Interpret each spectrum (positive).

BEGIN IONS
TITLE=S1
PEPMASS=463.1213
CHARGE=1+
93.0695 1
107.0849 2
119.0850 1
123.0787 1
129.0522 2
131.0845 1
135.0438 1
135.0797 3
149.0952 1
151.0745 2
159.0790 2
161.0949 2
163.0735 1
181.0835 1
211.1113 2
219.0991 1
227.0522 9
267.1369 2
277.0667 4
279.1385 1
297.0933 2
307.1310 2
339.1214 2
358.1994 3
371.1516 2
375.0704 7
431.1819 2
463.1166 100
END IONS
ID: By mass alone: 135.0797 C9H11O+, 119.0850 C9H11+, 107.0849 C8H11+, 93.0695 C7H9+. Elutes at 9.7 min.

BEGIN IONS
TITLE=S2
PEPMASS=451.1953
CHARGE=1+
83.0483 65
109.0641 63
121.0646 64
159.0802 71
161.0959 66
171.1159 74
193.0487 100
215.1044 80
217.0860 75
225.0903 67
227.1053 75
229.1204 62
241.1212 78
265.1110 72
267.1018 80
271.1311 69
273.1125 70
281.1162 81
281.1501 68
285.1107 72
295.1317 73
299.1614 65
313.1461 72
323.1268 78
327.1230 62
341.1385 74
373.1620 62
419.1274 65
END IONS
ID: Tentative composition C23H31O9+. Estimated probability 0.60. Elutes at 10.6 min.
Peak formulas, by exact mass: m/z 341.1385 C20H21O5+; m/z 323.1268 C20H19O4+; m/z 285.1107 C17H17O4+; m/z 273.1125 C16H17O4+; m/z 241.1212 C16H17O2+; m/z 227.1053 C15H15O2+; m/z 225.0903 C15H13O2+; m/z 217.0860 C13H13O3+; m/z 193.0487 C10H9O4+; m/z 171.1159 C13H15+; m/z 161.0959 C11H13O+; m/z 159.0802 C11H11O+; m/z 121.0646 C8H9O+; m/z 109.0641 C7H9O+; m/z 83.0483 C5H7O+
Structure candidates for C23H30O9 [M+H]+, most likely first: CC(=O)OCC12C(OC(C)=O)CC(C)C3(CC(c4ccoc4)OC3=O)C1CCCC2(O)O 0.14; something else 0.86

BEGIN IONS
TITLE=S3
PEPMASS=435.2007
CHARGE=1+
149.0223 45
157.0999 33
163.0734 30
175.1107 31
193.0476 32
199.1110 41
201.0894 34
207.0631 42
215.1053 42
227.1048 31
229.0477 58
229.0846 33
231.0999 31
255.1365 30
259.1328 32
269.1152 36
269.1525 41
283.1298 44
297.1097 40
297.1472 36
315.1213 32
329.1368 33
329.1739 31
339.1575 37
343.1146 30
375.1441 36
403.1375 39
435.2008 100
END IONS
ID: Tentative composition C23H31O8+. Estimated probability 0.81. Elutes at 11.2 min.
Peak formulas, by exact mass: m/z 435.2008 C23H31O8+ (precursor); m/z 375.1441 C20H23O7+; m/z 339.1575 C21H23O4+; m/z 329.1739 C20H25O4+; m/z 329.1368 C19H21O5+; m/z 315.1213 C18H19O5+; m/z 297.1472 C19H21O3+; m/z 269.1525 C18H21O2+; m/z 259.1328 C16H19O3+; m/z 255.1365 C17H19O2+; m/z 229.0846 C14H13O3+; m/z 215.1053 C14H15O2+; m/z 199.1110 C14H15O+; m/z 175.1107 C12H15O+; m/z 157.0999 C12H13+; m/z 149.0223 C8H5O3+

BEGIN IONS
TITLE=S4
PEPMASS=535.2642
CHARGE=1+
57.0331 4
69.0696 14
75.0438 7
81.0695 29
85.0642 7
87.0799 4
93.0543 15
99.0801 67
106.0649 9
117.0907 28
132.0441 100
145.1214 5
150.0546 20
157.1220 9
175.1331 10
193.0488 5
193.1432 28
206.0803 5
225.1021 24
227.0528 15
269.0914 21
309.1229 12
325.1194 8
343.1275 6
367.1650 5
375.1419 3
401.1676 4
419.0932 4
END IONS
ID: Likely formula C27H38N2O9 ([M+H]+, ion C27H39N2O9+). Estimated probability 0.74. Elutes at 11.7 min.
Peak formulas, by exact mass: m/z 343.1275 C18H19N2O5+; m/z 269.0914 C15H13N2O3+; m/z 225.1021 C14H13N2O+; m/z 206.0803 C11H12NO3+; m/z 193.1432 C9H21O4+; m/z 193.0488 C10H9O4+; m/z 175.1331 C9H19O3+; m/z 157.1220 C9H17O2+; m/z 150.0546 C8H8NO2+; m/z 145.1214 C8H17O2+; m/z 132.0441 C8H6NO+; m/z 117.0907 C6H13O2+; m/z 106.0649 C7H8N+; m/z 99.0801 C6H11O+; m/z 93.0543 C3H9O3+; m/z 85.0642 C5H9O+; m/z 81.0695 C6H9+; m/z 75.0438 C3H7O2+; m/z 69.0696 C5H9+

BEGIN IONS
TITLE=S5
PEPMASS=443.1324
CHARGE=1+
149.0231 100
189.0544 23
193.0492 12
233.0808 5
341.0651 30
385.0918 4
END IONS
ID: Tentative composition C23H23O9+. Estimated probability 0.90. Elutes at 13.7 min.
Peak formulas, by exact mass: m/z 385.0918 C20H17O8+; m/z 341.0651 C18H13O7+; m/z 233.0808 C13H13O4+; m/z 193.0492 C10H9O4+; m/z 189.0544 C11H9O3+; m/z 149.0231 C8H5O3+

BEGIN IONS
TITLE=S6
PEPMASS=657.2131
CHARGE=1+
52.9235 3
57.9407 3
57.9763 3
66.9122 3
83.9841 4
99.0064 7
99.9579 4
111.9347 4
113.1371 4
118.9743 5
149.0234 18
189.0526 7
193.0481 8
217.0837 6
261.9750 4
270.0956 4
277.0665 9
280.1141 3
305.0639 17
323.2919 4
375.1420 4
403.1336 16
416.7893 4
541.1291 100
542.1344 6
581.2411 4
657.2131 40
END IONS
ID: Likely formula C31H38O14 ([M+Na]+, ion C31H38NaO14+). Estimated probability 0.78. Elutes at 16.3 min.
Peak formulas, by exact mass: m/z 657.2131 C31H38NaO14+ (precursor); m/z 541.1291 C25H26NaO12+; m/z 217.0837 C11H14NaO3+; m/z 189.0526 C9H10NaO3+; m/z 149.0234 C8H5O3+; m/z 118.9743 C4NaO3+

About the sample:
Source given for the study: environmental samples
Instrument: Q Exactive
Study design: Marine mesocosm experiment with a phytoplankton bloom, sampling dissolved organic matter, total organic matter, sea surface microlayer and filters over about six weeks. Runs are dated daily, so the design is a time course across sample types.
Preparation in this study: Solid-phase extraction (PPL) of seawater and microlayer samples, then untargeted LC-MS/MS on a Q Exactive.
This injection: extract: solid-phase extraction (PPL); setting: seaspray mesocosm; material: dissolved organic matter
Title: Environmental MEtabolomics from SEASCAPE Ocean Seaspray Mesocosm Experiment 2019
